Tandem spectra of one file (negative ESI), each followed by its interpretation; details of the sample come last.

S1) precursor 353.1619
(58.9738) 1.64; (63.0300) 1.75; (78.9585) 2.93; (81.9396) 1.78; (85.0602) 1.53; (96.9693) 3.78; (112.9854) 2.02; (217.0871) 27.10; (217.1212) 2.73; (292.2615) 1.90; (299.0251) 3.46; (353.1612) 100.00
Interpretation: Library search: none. Ranked ion formulas (unconfirmed): C18H25O7- 0.16.

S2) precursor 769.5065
(93.9716) 12.44; (117.8783) 14.06; (194.9467) 15.09; (253.2182) 100.00 <C16H29O2->; (255.2334) 55.37 <C16H31O2->; (296.7097) 13.45; (305.2492) 88.96 <C20H33O2->; (477.4266) 15.81; (496.1914) 13.93; (536.0772) 16.55; (607.2150) 15.16; (769.5085) 24.01 <C42H74O10P- (precursor)>
Interpretation: Ion formula probably C42H74O10P-.

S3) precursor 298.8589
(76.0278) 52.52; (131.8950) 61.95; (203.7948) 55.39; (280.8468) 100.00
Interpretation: Likely inorganic or metal-containing ion. (p = 0.65).

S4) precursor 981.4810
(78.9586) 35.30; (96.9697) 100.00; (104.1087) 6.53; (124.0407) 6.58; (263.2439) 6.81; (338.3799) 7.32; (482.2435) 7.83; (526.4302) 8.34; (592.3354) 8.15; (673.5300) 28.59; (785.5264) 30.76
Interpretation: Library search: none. No confident formula.

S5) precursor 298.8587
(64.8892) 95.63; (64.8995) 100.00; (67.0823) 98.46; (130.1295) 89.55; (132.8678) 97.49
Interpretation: Likely inorganic or metal-containing ion. (p = 0.65).

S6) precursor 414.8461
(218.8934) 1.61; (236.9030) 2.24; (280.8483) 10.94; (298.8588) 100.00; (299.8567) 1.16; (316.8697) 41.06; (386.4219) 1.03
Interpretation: Likely inorganic or metal-containing ion. (p = 0.80).

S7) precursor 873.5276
(75.9541) 3.79; (96.9601) 45.63; (114.0824) 3.92; (151.0241) 3.74; (274.9990) 3.56; (281.2486) 82.62 <C18H33O2->; (282.2527) 4.65; (283.2644) 100.00 <C18H35O2->; (328.8438) 4.50; (521.8570) 4.23; (630.8751) 3.90; (757.0150) 4.40; (775.5482) 37.92
Interpretation: Probably PI 34:0, C43H83O13P, as [M+Cl]-. This ion alone may not settle the call. (p = 0.75).

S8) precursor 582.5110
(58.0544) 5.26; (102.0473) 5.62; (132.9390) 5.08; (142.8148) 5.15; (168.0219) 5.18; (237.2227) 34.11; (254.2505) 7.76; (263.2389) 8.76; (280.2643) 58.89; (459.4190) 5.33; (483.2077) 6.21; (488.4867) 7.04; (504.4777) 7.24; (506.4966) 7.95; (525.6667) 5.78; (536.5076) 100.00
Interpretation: Ion formula C35H68NO5-; adduct and structure open.

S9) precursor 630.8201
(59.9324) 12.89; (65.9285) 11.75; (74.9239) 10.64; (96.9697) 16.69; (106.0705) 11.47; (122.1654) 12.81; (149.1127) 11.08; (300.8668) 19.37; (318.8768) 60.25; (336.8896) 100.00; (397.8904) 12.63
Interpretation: Likely inorganic or metal-containing ion. (p = 0.80).

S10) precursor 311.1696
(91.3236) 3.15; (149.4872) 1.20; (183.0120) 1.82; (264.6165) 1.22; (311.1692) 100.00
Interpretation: Ion formula probably C17H27O3S-. A better scan would help confirm this.

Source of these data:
Organism or sample type: Homo sapiens
Acquired on: Thermo Q Exactive Orbitrap
Preparation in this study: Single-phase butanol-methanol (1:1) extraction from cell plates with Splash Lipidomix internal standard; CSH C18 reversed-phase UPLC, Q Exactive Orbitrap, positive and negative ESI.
Run details: material: LNCaP AI cells; strain: LNCaP AI; method: negative polarity, reversed-phase C18; extract: butanol-methanol (1:1); chromatography: Reversed phase; Acquity CSH C18 (100 x 2.1mm, 1.7um)
Dataset: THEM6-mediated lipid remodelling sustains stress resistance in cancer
